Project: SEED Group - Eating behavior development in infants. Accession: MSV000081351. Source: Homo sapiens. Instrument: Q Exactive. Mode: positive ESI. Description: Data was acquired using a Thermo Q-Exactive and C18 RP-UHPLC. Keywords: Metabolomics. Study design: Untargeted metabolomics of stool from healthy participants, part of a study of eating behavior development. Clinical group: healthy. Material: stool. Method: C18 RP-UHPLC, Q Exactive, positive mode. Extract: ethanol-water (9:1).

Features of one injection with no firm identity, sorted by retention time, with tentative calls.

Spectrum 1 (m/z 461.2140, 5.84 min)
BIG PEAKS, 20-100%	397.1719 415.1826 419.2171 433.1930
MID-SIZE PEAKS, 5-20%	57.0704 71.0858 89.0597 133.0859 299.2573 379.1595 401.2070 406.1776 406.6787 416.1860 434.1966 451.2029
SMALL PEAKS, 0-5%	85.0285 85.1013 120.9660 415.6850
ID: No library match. No formula scored well. Fragments with one fitting formula: 89.0597 C4H9O2+, 71.0858 C5H11+, 57.0704 C4H9+.

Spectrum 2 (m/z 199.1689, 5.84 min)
BIG PEAKS, 20-100%	199.1692 [C12H23O2+ (precursor)]
MID-SIZE PEAKS, 5-20%	57.0703 [C4H9+] 71.0858 [C5H11+] 81.0700 [C6H9+] 85.1012 [C6H13+] 95.0855 [C7H11+] 106.9919 125.0025 158.0029
SMALL PEAKS, 0-5%	55.0547 [C4H7+] 56.9652 67.0546 [C5H7+] 69.0702 [C5H9+] 73.0286 [C3H5O2+] 78.9973 83.0854 [C6H11+] 97.0076 98.9754 116.9859 134.9966 137.1324 155.1429 [C10H19O+ loss of C2H4O] 176.0132
ID: Best ion formula, uncertain: C12H23O2+. Possibly formed in the source.

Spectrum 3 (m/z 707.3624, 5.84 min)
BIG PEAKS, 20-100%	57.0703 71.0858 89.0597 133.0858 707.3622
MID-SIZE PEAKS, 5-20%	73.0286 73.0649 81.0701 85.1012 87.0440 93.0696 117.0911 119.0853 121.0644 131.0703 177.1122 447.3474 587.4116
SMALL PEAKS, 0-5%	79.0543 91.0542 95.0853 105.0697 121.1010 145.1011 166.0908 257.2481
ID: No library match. Ranked ion formulas (unconfirmed): C37H55O13+ (96% of fragment height). If right, neutral C37H54O13, [M+H]+. Under C37H55O13+: fragment formulas: 447.3474 C28H47O4+, 177.1122 C8H17O4+, 145.1011 C11H13+, 131.0703 C6H11O3+, 121.1010 C9H13+, 121.0644 C8H9O+, 119.0853 C9H11+, 117.0911 C6H13O2+, 105.0697 C8H9+, 95.0853 C7H11+, 93.0696 C7H9+, 91.0542 C7H7+, 89.0597 C4H9O2+, 87.0440 C4H7O2+, 85.1012 C6H13+, 81.0701 C6H9+, 73.0649 C4H9O+, 73.0286 C3H5O2+, 71.0858 C5H11+, 57.0703 C4H9+.

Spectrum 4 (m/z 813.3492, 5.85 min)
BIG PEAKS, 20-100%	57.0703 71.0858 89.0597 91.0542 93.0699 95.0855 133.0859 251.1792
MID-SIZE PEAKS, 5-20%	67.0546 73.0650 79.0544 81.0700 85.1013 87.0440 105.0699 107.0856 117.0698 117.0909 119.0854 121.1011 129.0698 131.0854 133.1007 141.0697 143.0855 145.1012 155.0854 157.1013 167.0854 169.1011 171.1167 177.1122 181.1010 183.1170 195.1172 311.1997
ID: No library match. No formula scored well. Fragments with one fitting formula: 171.1167 C13H15+, 169.1011 C13H13+, 157.1013 C12H13+, 155.0854 C12H11+, 145.1012 C11H13+, 143.0855 C11H11+, 141.0697 C11H9+, 131.0854 C10H11+, 129.0698 C10H9+, 121.1011 C9H13+, 119.0854 C9H11+, 117.0909 C6H13O2+, 117.0698 C9H9+, 107.0856 C8H11+, 105.0699 C8H9+, 95.0855 C7H11+, 93.0699 C7H9+, 91.0542 C7H7+, 89.0597 C4H9O2+, 87.0440 C4H7O2+, 85.1013 C6H13+, 81.0700 C6H9+, 79.0544 C6H7+, 73.0650 C4H9O+, 71.0858 C5H11+, 67.0546 C5H7+, 57.0703 C4H9+. Possible markers: 91.0542 (benzyl or tropylium), 89.0597 (polyethylene glycol unit).

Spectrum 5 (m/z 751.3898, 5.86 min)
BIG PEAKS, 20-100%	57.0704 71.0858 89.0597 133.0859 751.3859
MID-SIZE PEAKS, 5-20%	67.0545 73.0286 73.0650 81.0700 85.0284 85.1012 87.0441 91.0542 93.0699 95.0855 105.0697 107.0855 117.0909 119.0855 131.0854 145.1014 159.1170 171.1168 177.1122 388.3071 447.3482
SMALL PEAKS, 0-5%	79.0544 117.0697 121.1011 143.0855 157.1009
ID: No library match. Ranked ion formulas (unconfirmed): C39H59O14+ (95% of fragment height). If right, neutral C39H58O14, [M+H]+. Under C39H59O14+: fragments: 447.3482 C28H47O4+, 177.1122 C8H17O4+, 171.1168 C13H15+, 159.1170 C12H15+, 145.1014 C11H13+, 131.0854 C10H11+, 119.0855 C9H11+, 117.0909 C6H13O2+, 107.0855 C8H11+, 105.0697 C8H9+, 95.0855 C7H11+, 93.0699 C7H9+, 91.0542 C7H7+, 89.0597 C4H9O2+, 87.0441 C4H7O2+, 85.1012 C6H13+, 85.0284 C4H5O2+, 81.0700 C6H9+, 73.0650 C4H9O+, 73.0286 C3H5O2+, 71.0858 C5H11+, 67.0545 C5H7+, 57.0704 C4H9+.

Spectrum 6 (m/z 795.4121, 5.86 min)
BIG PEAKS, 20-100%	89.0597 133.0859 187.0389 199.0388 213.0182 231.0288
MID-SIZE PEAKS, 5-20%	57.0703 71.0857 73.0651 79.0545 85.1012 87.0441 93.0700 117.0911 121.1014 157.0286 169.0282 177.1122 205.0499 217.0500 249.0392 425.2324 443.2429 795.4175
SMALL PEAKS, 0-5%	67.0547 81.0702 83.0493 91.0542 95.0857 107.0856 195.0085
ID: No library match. No formula scored well. Fragments with one fitting formula: 121.1014 C9H13+, 117.0911 C6H13O2+, 93.0700 C7H9+, 89.0597 C4H9O2+, 87.0441 C4H7O2+, 85.1012 C6H13+, 79.0545 C6H7+, 73.0651 C4H9O+, 71.0857 C5H11+, 57.0703 C4H9+. Possible markers: 89.0597 (polyethylene glycol unit).

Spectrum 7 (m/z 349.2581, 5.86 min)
BIG PEAKS, 20-100%	199.1691 [C12H23O2+]
MID-SIZE PEAKS, 5-20%	81.0700 [C6H9+] 95.0855 [C7H11+] 151.1481 [C11H19+] 196.0855 200.1725
SMALL PEAKS, 0-5%	109.1012 [C8H13+] 174.0724 218.0989
ID: [M+H]+ of C18H36O6; best candidate, uncertain: 2-[2-[2-(2-hydroxyethoxy)ethoxy]ethoxy]ethyl decanoate, CCCCCCCCCC(=O)OCCOCCOCCOCCO.
Ranked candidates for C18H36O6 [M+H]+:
- 2-[2-[2-(2-hydroxyethoxy)ethoxy]ethoxy]ethyl decanoate, CCCCCCCCCC(=O)OCCOCCOCCOCCO: 69%
- none of these: 31%

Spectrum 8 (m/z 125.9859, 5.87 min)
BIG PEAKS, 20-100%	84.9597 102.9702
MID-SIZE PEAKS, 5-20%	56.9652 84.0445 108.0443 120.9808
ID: Reads as calcium adduct ion (CaC3H4NO2+).

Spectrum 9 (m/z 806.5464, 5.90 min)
BIG PEAKS, 20-100%	89.0597 [C4H9O2+ (piece *CCOCCO)] 199.1691 [C12H23O2+ (piece *CCOC(=O)CCCCCCCCC)]
MID-SIZE PEAKS, 5-20%	133.0858 200.1724
SMALL PEAKS, 0-5%	87.0440
ID: [M+NH4]+ of C38H76O16, probably CCCCCCCCCC(=O)OCCOCCOCCOCCOCCOCCOCCOCCOCCOCCOCCOCCOCCOCCO. Likely class: Fatty Acyls.
Ranked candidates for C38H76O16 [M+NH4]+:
- CCCCCCCCCC(=O)OCCOCCOCCOCCOCCOCCOCCOCCOCCOCCOCCOCCOCCOCCO: 73%
- none of these: 27%

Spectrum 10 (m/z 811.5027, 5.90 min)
BIG PEAKS, 20-100%	89.0596 [C4H9O2+] 93.0699 [C7H9+] 95.0855 [C7H11+] 117.0697 [C9H9+] 811.5034 [C38H76NaO16+ (precursor)]
MID-SIZE PEAKS, 5-20%	67.0546 [C5H7+] 79.0544 [C6H7+] 81.0700 [C6H9+] 87.0440 [C4H7O2+] 91.0541 [C7H7+] 95.0492 [C6H7O+] 105.0696 [C8H9+] 107.0855 [C8H11+] 119.0855 [C9H11+] 121.1009 [C9H13+] 129.0699 [C10H9+] 131.0857 [C10H11+] 133.0860 133.1013 141.0698 [C11H9+] 143.0857 [C11H11+] 145.1013 [C11H13+] 155.0851 [C12H11+] 157.1010 [C12H13+] 159.1172 [C12H15+] 169.1010 [C13H13+] 171.1171 [C13H15+] 183.1167 [C14H15+] 185.1324 [C14H17+] 195.1174 [C15H15+] 197.1326 [C15H17+] 251.1799 [C19H23+] 309.2219 [C22H29O+] 451.2454 511.2662
SMALL PEAKS, 0-5%	167.0857 [C13H11+]
ID: [M+Na]+ of C38H76O16; best candidate, uncertain: CCCCCCCCCC(=O)OCCOCCOCCOCCOCCOCCOCCOCCOCCOCCOCCOCCOCCOCCO. This ion alone may not settle the call.

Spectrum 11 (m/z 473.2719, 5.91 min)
BIG PEAKS, 20-100%	319.1358 [C12H24NaO8+] 473.2719 [C22H42NaO9+ (precursor)]
MID-SIZE PEAKS, 5-20%	275.1094 [C10H20NaO7+] 415.2664 [C20H40NaO7+ loss of C2H2O2]
SMALL PEAKS, 0-5%	87.0441 89.0596 [C4H9O2+] 133.0855 199.1690 [C12H23O2+] 261.1306 [C10H22NaO6+] 301.1251 320.1390 416.2672 429.2457
ID: [M+Na]+ of C22H42O9; best candidate, uncertain: CCCCCCCCCC(=O)OCCOCCOCCOCCOCCOCC(=O)O. Likely class: Carboxylic acids and derivatives.
Ranked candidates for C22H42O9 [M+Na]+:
- CCCCCCCCCC(=O)OCCOCCOCCOCCOCCOCC(=O)O: 70%
- none of these: 30%

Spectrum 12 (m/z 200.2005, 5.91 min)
BIG PEAKS, 20-100%	200.2007 [C12H26NO+ (precursor)]
MID-SIZE PEAKS, 5-20%	57.0703 [C4H9+] 88.0757 [C4H10NO+] 102.0913 [C5H12NO+ loss of C7H14]
SMALL PEAKS, 0-5%	55.0547 69.0701 [C5H9+] 71.0494 71.0858 [C5H11+] 74.0602 [C3H8NO+] 81.0699 [C6H9+] 83.0856 [C6H11+] 85.1012 [C6H13+] 86.0600 95.0854 [C7H11+] 97.1009 98.9754 100.0755 [C5H10NO+] 116.1069 [C6H14NO+ loss of C6H12] 125.0026 130.1226 [C7H16NO+ loss of C5H10]
ID: [M+H]+ of C12H25NO; probably Dodecanamide, CCCCCCCCCCCC(N)=O or a near isomer.
Ranked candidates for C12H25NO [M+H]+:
- Dodecanamide, CCCCCCCCCCCC(N)=O: 76%
- none of these: 24%

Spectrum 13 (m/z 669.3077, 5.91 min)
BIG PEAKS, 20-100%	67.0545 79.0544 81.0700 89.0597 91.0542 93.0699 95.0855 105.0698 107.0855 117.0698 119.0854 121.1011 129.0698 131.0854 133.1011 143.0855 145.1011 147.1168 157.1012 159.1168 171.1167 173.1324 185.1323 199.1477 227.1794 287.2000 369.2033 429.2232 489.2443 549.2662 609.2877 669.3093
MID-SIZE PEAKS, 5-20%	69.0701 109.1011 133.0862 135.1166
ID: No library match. Ranked ion formulas (unconfirmed): C28H49N2O16+ (100% of fragment height). Mass differences fit C2H4O2 to 609.2877, C6H12O6 to 489.2443. Fragments with one fitting formula: 173.1324 C13H17+, 171.1167 C13H15+, 159.1168 C12H15+, 157.1012 C12H13+, 147.1168 C11H15+, 145.1011 C11H13+, 143.0855 C11H11+, 135.1166 C10H15+, 131.0854 C10H11+, 129.0698 C10H9+, 121.1011 C9H13+, 119.0854 C9H11+, 117.0698 C9H9+, 109.1011 C8H13+, 107.0855 C8H11+, 105.0698 C8H9+, 95.0855 C7H11+, 93.0699 C7H9+, 91.0542 C7H7+, 89.0597 C4H9O2+, 81.0700 C6H9+, 79.0544 C6H7+, 69.0701 C5H9+, 67.0545 C5H7+. Possible markers: 91.0542 (benzyl or tropylium), 89.0597 (polyethylene glycol unit).

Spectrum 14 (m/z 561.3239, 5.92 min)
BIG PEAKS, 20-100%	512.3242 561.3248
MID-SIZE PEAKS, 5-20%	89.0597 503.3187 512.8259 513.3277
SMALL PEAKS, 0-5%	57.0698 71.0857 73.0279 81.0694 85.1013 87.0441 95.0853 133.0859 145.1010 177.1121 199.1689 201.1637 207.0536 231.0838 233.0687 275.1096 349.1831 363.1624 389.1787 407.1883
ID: Ion formula C26H50NaO11+; adduct and structure open. This scan alone may not settle the call.

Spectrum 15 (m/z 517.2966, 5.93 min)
BIG PEAKS, 20-100%	517.2983 [C24H46NaO10+ (precursor)]
MID-SIZE PEAKS, 5-20%	89.0597 [C4H9O2+] 133.0859 199.1688 [C12H23O2+] 201.1637 [C15H21+] 363.1626 [C14H28NaO9+] 459.2926 [C22H44NaO8+ loss of C2H2O2] 468.2983
SMALL PEAKS, 0-5%	57.0703 [C4H9+] 71.0857 [C5H11+] 81.0699 [C6H9+] 87.0441 [C4H7O2+] 93.0699 [C7H9+] 95.0855 [C7H11+] 105.0699 [C8H9+] 107.0854 [C8H11+] 109.1010 [C8H13+] 119.0854 [C9H11+] 121.1010 [C9H13+] 131.0855 [C10H11+] 133.1010 135.1169 [C10H15+] 145.1011 [C11H13+] 147.1171 [C11H15+] 159.1168 [C12H15+] 175.1483 [C13H19+] 177.1120 [C8H17O4+] 185.1323 [C14H17+] 231.0837 [C8H16NaO6+] 241.1948 [C18H25+] 259.2061 [C18H27O+] 319.1355 [C12H24NaO8+] 319.2259 431.1544 454.1720 468.7987
ID: [M+Na]+ of C24H46O10; a weak lead is CCCCCCCCCC(=O)OCCOCCOCCOCCOCCOCCOCC(=O)O or something close to it. This scan alone may not settle the call.
Ranked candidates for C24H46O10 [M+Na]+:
- CCCCCCCCCC(=O)OCCOCCOCCOCCOCCOCCOCC(=O)O: 37%
- none of these: 63%
